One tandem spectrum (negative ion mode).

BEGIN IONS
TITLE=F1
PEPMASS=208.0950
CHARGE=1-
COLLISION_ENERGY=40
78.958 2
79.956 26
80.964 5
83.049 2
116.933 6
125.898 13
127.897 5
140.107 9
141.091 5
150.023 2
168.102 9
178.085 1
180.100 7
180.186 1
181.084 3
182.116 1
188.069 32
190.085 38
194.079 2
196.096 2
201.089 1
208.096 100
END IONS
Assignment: Tentative composition C9H15NNaO3-. Another ion of the same compound would help confirm this. Retention 2.8 min.

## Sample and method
Organism or sample type: Mus musculus
Instrument: Thermo Q Exactive Orbitrap
Treatment: 13C-glucose infusion of dam for 3 hours
Material: fetal heart
Health: diabetic pregnancy (hyperglycemic)
Genotype: Akita diabetic dam
Time: embryonic day 10
Run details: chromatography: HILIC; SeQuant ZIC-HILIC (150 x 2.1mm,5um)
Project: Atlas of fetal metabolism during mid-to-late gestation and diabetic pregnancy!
